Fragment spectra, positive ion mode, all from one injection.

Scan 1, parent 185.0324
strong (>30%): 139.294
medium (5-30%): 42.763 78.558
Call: Ion formula C5H10KN2O3+; adduct and structure open. Another ion of the same compound would help confirm this. Much of the strong signal is not assigned to this ion. Retention time: 0.5 min.

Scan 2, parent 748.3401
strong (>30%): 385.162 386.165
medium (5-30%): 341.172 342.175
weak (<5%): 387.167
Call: Ranked ion formulas (unconfirmed): C34H54NO17+, score 0.56. If right, neutral C34H50O17, [M+NH4]+. If C34H54NO17+: assigned ions: 386.165 C14H28NO11+, 385.162 C22H25O6+, 342.175 C13H28NO9+, 341.172 C21H25O4+. Retention time: 1.9 min.

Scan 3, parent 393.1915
strong (>30%): 43.018 [C2H3O+] 99.080 [C6H11O+] 143.085 [C11H11+] 161.096 [C11H13O+] 185.058 [C12H9O2+] 189.090 [C12H13O2+] 205.085 [C12H13O3+] 213.090 [C14H13O2+] 215.106 [C14H15O2+] 231.100 [C14H15O3+] 233.081 [C13H13O4+] 233.117 [C14H17O3+] 241.084 259.096 [C15H15O4+] 277.107 [C15H17O5+] 295.118 [C15H19O6+ loss of C6H10O] 349.161 393.188 [C21H29O7+ precursor]
medium (5-30%): 71.085 [C5H11+] 91.054 [C7H7+] 147.080 [C10H11O+] 187.074 [C12H11O2+] 187.112 [C13H15O+] 199.074 [C13H11O2+] 206.089 249.111 [C14H17O4+] 260.100 375.176
Call: Likely formula C21H28O7 ([M+H]+, ion C21H29O7+). Retention time: 2.0 min.

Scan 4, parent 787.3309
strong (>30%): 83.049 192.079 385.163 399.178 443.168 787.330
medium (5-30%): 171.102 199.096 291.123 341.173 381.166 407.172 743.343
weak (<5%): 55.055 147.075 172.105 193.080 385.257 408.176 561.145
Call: Low-mass fragments fit 171.102 C9H15O3+, 83.049 C5H7O+. Retention time: 3.3 min.

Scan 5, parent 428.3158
strong (>30%): 120.080 [C8H10N+] 166.085 [C9H12NO2+]
medium (5-30%): 95.085 [C7H11+]
weak (<5%): 140.106 148.074 149.060 166.133 167.090 348.260
Call: Tentatively the lipid FA 18:2 amide of phenylalanine (C27H41NO3, [M+H]+). Retention time: 4.6 min.

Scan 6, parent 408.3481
strong (>30%): 86.096 [C5H12N+] 146.117 [C7H16NO2+] 348.326 [C23H42NO+ loss of C2H4O2] 408.348 [C25H46NO3+ precursor]
medium (5-30%): 186.221 [C12H28N+] 187.225 195.123 367.153 376.320 [C24H42NO2+ loss of CH4O]
weak (<5%): 69.070 81.070 89.059 146.176 154.157 161.132 163.148 172.110 263.235
Call: Likely formula C25H45NO3 ([M+H]+, ion C25H46NO3+). Likely class: Carboxylic acids and derivatives. Retention time: 5.5 min.

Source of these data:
Source: Thapsia garganica
Preparation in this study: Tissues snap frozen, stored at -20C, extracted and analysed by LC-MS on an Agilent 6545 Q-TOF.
Project: Thapsia Chemical Defense
